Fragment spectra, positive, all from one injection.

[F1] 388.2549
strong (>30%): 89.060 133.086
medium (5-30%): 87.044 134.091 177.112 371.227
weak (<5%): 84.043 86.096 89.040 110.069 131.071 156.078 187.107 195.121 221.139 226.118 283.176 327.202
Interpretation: Likely Octaethylene glycol, OCCOCCOCCOCCOCCOCCOCCOCCO (C16H34O9, [M+NH4]+). Likely class: Organooxygen compounds. Elutes at 2.8 min.
Chance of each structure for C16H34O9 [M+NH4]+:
Octaethylene glycol, OCCOCCOCCOCCOCCOCCOCCOCCO: 0.87
other: 0.13
Annotated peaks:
87.044 C4H7O2+
89.060 C4H9O2+ (*CCOCCO)
133.086 C6H13O3+ (*CCOCCOCCO)
177.112 C8H17O4+ (*CCOCCOCCOCCO)
327.202 C14H31O8+ (*OCCOCCOCCOCCOCCOCCOCCO)
371.227 C16H35O9+ (loss of NH3)

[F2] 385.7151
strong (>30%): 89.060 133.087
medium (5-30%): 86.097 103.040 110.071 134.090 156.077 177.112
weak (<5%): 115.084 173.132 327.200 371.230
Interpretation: Small ions: 156.077 C6H10N3O2+, 133.087 C6H13O3+, 110.071 C5H8N3+, 89.060 C4H9O2+, 86.097 C5H12N+. Often a marker: 133.087 (polyethylene glycol unit), 89.060 (polyethylene glycol unit); isomers are possible. Formula: undetermined. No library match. Elutes at 2.8 min.

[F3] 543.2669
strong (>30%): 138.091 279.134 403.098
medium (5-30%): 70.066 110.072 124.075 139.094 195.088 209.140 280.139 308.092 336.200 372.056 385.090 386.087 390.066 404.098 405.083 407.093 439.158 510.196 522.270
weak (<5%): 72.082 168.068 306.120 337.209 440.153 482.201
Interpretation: Small ions: 110.072 C5H8N3+, 70.066 C4H8N+. Often a marker: 110.072 (histidine immonium), 70.066 (proline immonium); isomers are possible. Formula: undetermined. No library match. Elutes at 2.9 min.

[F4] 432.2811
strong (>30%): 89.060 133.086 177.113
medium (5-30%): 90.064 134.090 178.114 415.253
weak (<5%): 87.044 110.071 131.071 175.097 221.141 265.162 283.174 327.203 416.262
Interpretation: Likely Nonaethylene glycol, OCCOCCOCCOCCOCCOCCOCCOCCOCCO (C18H38O10, [M+NH4]+). Likely class: Organooxygen compounds. Elutes at 3.0 min.
Chance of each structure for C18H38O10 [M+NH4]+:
Nonaethylene glycol, OCCOCCOCCOCCOCCOCCOCCOCCOCCO: 0.87
other: 0.13
Annotated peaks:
87.044 C4H7O2+
89.060 C4H9O2+ (*CCOCCO)
133.086 C6H13O3+ (*CCOCCOCCO)
177.113 C8H17O4+ (*CCOCCOCCOCCO)
415.253 C18H39O10+ (loss of NH3)

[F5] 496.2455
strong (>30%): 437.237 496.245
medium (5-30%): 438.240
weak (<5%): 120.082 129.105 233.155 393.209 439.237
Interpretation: Best ion formula, uncertain: C27H34N3O6+. This scan alone may not settle the call. Elutes at 3.1 min.

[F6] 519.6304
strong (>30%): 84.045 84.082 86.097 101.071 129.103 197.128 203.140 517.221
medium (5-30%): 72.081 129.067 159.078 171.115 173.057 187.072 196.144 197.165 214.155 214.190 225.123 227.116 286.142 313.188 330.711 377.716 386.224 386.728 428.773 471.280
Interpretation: Small ions: 129.103 C6H13N2O+, 101.071 C4H9N2O+, 86.097 C5H12N+, 84.045 C4H6NO+, 72.081 C4H10N+. Often a marker: 86.097 (leucine or isoleucine immonium), 84.045 (glutamate or glutamine fragment); isomers are possible. Formula: undetermined. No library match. Elutes at 3.1 min.

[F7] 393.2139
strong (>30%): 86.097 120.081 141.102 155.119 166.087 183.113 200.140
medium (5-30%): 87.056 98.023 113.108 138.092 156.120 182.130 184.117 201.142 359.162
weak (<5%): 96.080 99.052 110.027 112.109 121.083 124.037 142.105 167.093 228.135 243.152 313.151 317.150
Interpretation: [M+H]+ of C19H28N4O5; a weak lead is Asn-Leu-Phe, CC(C)CC(NC(=O)C(N)CC(N)=O)C(=O)NC(Cc1ccccc1)C(=O)O or something close to it. Likely class: Polypeptides. Elutes at 3.3 min.
Chance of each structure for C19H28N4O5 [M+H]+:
Asn-Ile-Phe, CCC(C)C(NC(=O)C(N)CC(N)=O)C(=O)NC(Cc1ccccc1)C(=O)O: 0.06
Asn-Leu-Phe, CC(C)CC(NC(=O)C(N)CC(N)=O)C(=O)NC(Cc1ccccc1)C(=O)O: 0.05
other: 0.89
Annotated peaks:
86.097 C5H12N+
87.056 C3H7N2O+
98.023 C4H4NO2+
113.108 C6H13N2+
120.081 C8H10N+
138.092 C8H12NO+
141.102 C7H13N2O+
155.119 C8H15N2O+
166.087 C9H12NO2+
182.130 C9H16N3O+
183.113 C9H15N2O2+
200.140 C9H18N3O2+ (loss of C10H11NO3)
228.135 C10H18N3O3+ (loss of C9H11NO2)
317.150 C17H21N2O4+ (loss of C2H8N2O)

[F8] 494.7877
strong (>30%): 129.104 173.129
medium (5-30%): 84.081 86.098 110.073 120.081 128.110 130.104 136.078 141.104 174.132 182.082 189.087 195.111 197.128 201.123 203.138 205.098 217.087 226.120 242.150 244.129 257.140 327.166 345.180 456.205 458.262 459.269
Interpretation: Small ions: 173.129 C8H17N2O2+, 120.081 C8H10N+, 84.081 C5H10N+. Often a marker: 120.081 (phenylalanine immonium); isomers are possible. Formula: undetermined. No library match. Elutes at 3.3 min.

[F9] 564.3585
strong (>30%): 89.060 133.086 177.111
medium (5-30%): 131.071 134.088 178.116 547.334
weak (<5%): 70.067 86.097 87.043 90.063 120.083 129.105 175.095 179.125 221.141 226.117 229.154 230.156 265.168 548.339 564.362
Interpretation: Likely dodecaethylene glycol, OCCOCCOCCOCCOCCOCCOCCOCCOCCOCCOCCOCCO (C24H50O13, [M+NH4]+). This scan alone may not settle the call. Elutes at 3.3 min.
Chance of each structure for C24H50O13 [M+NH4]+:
dodecaethylene glycol, OCCOCCOCCOCCOCCOCCOCCOCCOCCOCCOCCOCCO: 0.76
COC(COCCOCCOCCOCCOCCOCCOCCOCCOCCOCCO)OC: 0.07
OCCOCCOCCOCCOCCOCCCCOCCOCCOCCOCCOCCOO: 0.05
other: 0.12
Annotated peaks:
87.043 C4H7O2+
89.060 C4H9O2+ (*CCOCCO)
131.071 C6H11O3+
133.086 C6H13O3+ (*CCOCCOCCO)
547.334 C24H51O13+ (loss of NH3)
564.362 C24H54NO13+ (precursor)

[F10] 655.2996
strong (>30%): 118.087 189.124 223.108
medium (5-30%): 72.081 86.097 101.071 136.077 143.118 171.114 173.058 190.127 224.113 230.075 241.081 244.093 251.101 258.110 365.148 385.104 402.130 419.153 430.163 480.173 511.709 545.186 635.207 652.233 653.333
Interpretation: Small ions: 171.114 C8H15N2O2+, 136.077 C8H10NO+, 118.087 C5H12NO2+, 101.071 C4H9N2O+, 86.097 C5H12N+, 72.081 C4H10N+. Often a marker: 136.077 (tyrosine immonium), 86.097 (leucine or isoleucine immonium); isomers are possible. Tentative formulas, best first: C36H44N2NaO8+ (score 0.08, explains 87%). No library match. Elutes at 3.3 min.

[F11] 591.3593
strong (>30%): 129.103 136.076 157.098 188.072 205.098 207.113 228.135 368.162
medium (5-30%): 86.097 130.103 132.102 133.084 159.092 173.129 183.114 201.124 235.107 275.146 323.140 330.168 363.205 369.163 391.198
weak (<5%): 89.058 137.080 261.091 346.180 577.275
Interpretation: Small ions: 173.129 C8H17N2O2+, 159.092 C10H11N2+, 157.098 C7H13N2O2+, 136.076 C8H10NO+, 129.103 C6H13N2O+, 86.097 C5H12N+. Often a marker: 136.076 (tyrosine immonium); isomers are possible. Formula: undetermined. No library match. Elutes at 3.4 min.

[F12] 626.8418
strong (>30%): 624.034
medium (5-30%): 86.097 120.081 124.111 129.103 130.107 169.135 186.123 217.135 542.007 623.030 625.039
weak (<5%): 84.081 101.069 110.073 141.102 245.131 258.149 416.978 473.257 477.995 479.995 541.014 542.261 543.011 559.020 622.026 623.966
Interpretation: Small ions: 169.135 C9H17N2O+, 129.103 C6H13N2O+, 120.081 C8H10N+, 86.097 C5H12N+. Formula: undetermined. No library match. Elutes at 3.5 min.

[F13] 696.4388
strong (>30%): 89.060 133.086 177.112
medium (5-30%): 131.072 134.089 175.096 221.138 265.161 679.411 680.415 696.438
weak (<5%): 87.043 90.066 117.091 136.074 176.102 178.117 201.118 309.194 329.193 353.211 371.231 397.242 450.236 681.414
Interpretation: Likely HO-PEG15-OH, OCCOCCOCCOCCOCCOCCOCCOCCOCCOCCOCCOCCOCCOCCOCCO (C30H62O16, [M+NH4]+). Likely class: Organooxygen compounds. Elutes at 3.5 min.
Chance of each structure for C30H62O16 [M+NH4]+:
HO-PEG15-OH, OCCOCCOCCOCCOCCOCCOCCOCCOCCOCCOCCOCCOCCOCCOCCO: 0.75
other: 0.25
Annotated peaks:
89.060 C4H9O2+ (*CCOCCO)
117.091 C6H13O2+
131.072 C6H11O3+
133.086 C6H13O3+ (*CCOCCOCCO)
177.112 C8H17O4+ (*CCOCCOCCOCCO)
221.138 C10H21O5+ (*CCOCCOCCOCCOCCO)
265.161 C19H21O+
679.411 C30H63O16+ (loss of NH3)
696.438 C30H66NO16+ (precursor)

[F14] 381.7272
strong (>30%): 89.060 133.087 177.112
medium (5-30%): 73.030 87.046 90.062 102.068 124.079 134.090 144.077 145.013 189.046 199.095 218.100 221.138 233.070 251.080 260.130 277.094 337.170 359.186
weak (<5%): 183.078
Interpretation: Small ions: 144.077 C5H10N3O2+, 133.087 C6H13O3+, 89.060 C4H9O2+. Often a marker: 133.087 (polyethylene glycol unit), 89.060 (polyethylene glycol unit); isomers are possible. Formula: undetermined. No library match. Elutes at 3.6 min.

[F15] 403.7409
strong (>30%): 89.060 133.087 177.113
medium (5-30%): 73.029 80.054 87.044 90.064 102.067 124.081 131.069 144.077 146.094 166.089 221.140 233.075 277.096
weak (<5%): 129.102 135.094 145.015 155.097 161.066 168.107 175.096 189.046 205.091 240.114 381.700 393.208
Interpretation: Small ions: 133.087 C6H13O3+, 89.060 C4H9O2+, 87.044 C4H7O2+, 73.029 C3H5O2+. Often a marker: 133.087 (polyethylene glycol unit), 89.060 (polyethylene glycol unit); isomers are possible. Formula: undetermined. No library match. Elutes at 3.7 min.

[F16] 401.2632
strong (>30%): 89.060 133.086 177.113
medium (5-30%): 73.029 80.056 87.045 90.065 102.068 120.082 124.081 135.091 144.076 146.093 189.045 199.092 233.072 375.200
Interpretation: Small ions: 89.060 C4H9O2+, 87.045 C4H7O2+, 73.029 C3H5O2+. Often a marker: 89.060 (polyethylene glycol unit); isomers are possible. Formula: undetermined. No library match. Elutes at 3.7 min.

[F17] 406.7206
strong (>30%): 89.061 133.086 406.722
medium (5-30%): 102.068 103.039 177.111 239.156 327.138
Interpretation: Small ions: 133.086 C6H13O3+, 103.039 C4H7O3+. Often a marker: 133.086 (polyethylene glycol unit); isomers are possible. Formula: undetermined. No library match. Elutes at 3.7 min.

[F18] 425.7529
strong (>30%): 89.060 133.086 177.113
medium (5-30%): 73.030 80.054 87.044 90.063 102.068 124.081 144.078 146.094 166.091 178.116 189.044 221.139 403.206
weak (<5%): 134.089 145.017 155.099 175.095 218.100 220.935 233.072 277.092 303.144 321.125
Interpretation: Small ions: 133.086 C6H13O3+, 89.060 C4H9O2+, 87.044 C4H7O2+. Often a marker: 133.086 (polyethylene glycol unit), 89.060 (polyethylene glycol unit); isomers are possible. Formula: undetermined. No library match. Elutes at 3.7 min.

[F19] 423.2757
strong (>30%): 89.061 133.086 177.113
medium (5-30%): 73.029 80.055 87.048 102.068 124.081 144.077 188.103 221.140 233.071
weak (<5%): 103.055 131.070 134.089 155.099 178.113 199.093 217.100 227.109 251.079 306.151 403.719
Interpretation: Best ion formula, uncertain: C25H35N4O2+. Another ion of the same compound would help confirm this. Elutes at 3.7 min.

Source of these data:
Sample origin: Homo sapiens
Acquired on: maXis
Preparation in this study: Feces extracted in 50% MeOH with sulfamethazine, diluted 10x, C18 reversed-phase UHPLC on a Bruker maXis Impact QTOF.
Run details: method: C18 RP-UHPLC, Bruker maXis Impact; material: feces; clinical group: HIV infection with opioid and methamphetamine addiction; treatment: with buffer; extract: 50% methanol
Dataset: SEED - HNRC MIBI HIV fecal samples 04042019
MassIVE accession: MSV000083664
